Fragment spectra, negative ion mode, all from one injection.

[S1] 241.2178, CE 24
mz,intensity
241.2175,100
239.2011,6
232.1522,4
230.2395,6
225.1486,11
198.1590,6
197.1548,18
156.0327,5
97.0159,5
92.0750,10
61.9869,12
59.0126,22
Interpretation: Ion formula C15H29O2-; adduct and structure open. May be an in-source fragment. Elutes at 822 s.

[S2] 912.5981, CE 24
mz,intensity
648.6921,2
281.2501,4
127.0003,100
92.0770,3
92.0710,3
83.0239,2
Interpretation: Ion formula C47H88NNaO12P-; adduct and structure open. Another ion of the same compound would help confirm this. Elutes at 824 s.

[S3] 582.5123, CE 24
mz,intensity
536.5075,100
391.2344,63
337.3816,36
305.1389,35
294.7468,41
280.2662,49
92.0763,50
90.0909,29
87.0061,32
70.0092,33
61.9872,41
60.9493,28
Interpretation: Ion formula C35H68NO5-; adduct and structure open. Some main peaks are unassigned, so the spectrum may be mixed. Elutes at 814 s.

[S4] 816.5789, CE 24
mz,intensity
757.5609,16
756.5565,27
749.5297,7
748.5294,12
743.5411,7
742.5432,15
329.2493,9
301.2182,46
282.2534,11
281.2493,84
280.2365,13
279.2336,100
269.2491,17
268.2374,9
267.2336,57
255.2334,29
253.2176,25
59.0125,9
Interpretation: Best ion formula, uncertain: C44H83NO10P-. Elutes at 806 s.
Peak assignments: 253.2176 = C16H29O2-; 255.2334 = C16H31O2-; 267.2336 = C17H31O2-; 269.2491 = C17H33O2-; 279.2336 = C18H31O2-; 281.2493 = C18H33O2-; 301.2182 = C20H29O2-; 329.2493 = C22H33O2-; 748.5294 = C43H75NO7P-; 756.5565 = C42H79NO8P-

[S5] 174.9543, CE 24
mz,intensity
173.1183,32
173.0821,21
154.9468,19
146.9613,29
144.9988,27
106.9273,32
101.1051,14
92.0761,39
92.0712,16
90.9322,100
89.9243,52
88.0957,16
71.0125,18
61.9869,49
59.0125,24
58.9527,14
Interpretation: Likely inorganic or metal-containing ion. (p = 0.80). Elutes at 815 s.

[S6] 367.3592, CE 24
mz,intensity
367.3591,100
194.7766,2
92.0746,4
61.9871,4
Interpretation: Best ion formula, uncertain: C24H47O2-. Elutes at 806 s.

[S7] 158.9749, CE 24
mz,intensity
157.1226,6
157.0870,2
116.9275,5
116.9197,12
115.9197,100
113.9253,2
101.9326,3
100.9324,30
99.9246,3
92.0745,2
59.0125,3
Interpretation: Likely inorganic or metal-containing ion. (p = 0.80). Elutes at 788 s.

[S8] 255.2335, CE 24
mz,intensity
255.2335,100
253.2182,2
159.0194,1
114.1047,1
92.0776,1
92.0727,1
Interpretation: Ion formula C16H31O2-; adduct and structure open. May be an in-source fragment. Elutes at 840 s.

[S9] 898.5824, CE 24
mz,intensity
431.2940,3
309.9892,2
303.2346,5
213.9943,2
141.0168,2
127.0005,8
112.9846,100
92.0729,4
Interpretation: Ion formula C46H86NNaO12P-; adduct and structure open. Another ion of the same compound would help confirm this. Elutes at 824 s.

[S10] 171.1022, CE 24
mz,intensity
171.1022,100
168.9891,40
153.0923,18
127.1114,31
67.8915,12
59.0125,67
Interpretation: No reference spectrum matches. No confident formula. Losses from the precursor: CO2 to 127.1114. The spectrum may be mixed. Elutes at 805 s.

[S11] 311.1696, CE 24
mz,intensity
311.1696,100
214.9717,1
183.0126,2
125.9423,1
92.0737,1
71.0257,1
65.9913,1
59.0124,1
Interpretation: Ion formula C17H27O3S-; adduct and structure open. This scan alone may not settle the call. Elutes at 830 s.

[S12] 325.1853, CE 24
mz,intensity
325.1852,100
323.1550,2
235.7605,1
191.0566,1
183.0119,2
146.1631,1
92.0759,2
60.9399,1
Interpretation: Ion C18H29O3S-, likely [M-H]- of C18H30O3S; structure open. Elutes at 807 s.

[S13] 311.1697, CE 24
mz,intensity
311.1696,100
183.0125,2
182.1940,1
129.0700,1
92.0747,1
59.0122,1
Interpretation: Best ion formula, uncertain: C17H27O3S-. Elutes at 808 s.

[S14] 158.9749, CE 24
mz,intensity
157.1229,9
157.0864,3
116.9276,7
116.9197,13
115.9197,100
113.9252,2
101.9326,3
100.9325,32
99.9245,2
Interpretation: Likely inorganic or metal-containing ion. (p = 0.80). Elutes at 810 s.

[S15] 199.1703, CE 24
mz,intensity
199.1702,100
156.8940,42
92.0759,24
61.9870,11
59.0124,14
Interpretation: Likely inorganic or metal-containing ion. This scan alone may not settle the call. (p = 0.78). Elutes at 788 s.

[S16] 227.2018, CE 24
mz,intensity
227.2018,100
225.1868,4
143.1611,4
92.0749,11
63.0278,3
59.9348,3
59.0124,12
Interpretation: Ion formula C14H27O2-; adduct and structure open. May be an in-source fragment. Elutes at 831 s.

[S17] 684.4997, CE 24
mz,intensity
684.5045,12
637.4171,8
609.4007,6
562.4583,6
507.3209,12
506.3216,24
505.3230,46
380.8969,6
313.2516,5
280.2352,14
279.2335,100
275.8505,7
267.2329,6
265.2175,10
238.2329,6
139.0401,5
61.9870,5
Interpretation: Best ion formula, uncertain: C38H71NO7P-. Elutes at 789 s.
Peak assignments: 139.0401 = C7H7O3-; 265.2175 = C17H29O2-; 267.2329 = C17H31O2-; 279.2335 = C18H31O2-; 684.5045 = precursor

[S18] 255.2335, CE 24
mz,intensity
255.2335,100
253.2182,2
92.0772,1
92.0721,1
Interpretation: Best ion formula, uncertain: C16H31O2-. May be an in-source fragment. Elutes at 796 s.

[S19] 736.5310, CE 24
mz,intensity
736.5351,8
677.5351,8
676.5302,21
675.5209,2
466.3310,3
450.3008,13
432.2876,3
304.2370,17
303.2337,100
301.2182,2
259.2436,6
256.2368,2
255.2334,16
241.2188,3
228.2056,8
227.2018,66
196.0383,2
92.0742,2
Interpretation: Ion C42H75NO7P-, likely [M-H]- of C42H76NO7P; structure open. Class: Glycerophospholipids. (p = 0.96). Elutes at 819 s.
Peak assignments: 227.2018 = C14H27O2-; 255.2334 = C16H31O2-; 259.2436 = C19H31-; 303.2337 = C20H31O2-; 450.3008 = C22H45NO6P-; 736.5351 = precursor

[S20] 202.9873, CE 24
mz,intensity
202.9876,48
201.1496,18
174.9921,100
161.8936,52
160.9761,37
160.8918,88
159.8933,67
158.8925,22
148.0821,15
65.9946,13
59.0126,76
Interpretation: Likely inorganic or metal-containing ion. This scan alone may not settle the call. (p = 0.78). Elutes at 795 s.

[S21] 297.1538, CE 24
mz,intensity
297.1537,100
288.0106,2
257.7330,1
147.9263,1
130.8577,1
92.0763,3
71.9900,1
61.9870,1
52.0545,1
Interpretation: Ion formula C16H25O3S-; adduct and structure open. This scan alone may not settle the call. Elutes at 800 s.

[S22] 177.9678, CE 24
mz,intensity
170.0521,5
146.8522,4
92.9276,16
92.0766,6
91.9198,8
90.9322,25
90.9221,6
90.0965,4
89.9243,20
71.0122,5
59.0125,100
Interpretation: Likely inorganic or metal-containing ion. (p = 0.80). Elutes at 804 s.

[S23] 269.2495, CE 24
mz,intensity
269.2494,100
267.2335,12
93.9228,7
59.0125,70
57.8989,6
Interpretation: Ion formula C17H33O2-; adduct and structure open. May be an in-source fragment. The spectrum may be mixed. Elutes at 821 s.

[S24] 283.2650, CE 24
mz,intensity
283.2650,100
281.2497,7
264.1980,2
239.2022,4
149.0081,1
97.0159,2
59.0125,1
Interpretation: Ion formula C18H35O2-; adduct and structure open. May be an in-source fragment. Elutes at 797 s.

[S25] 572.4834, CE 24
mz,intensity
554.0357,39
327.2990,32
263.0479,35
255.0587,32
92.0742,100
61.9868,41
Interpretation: Best ion formula, uncertain: C34H67ClNO3-. Another ion of the same compound would help confirm this. Some main peaks are unassigned, so the spectrum may be mixed. Elutes at 808 s.

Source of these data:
Sample origin: Homo sapiens
MS platform: Thermo Q Exactive Orbitrap
Sample metadata: material: cultured cells; strain: THP1; genotype: IFITM3 overexpression; group: THP1 Oe-IFITM3; chromatography: Reversed phase; ACQUITY UPLC HSS T3 (150 x 2.1mm,1.8um)
Dataset: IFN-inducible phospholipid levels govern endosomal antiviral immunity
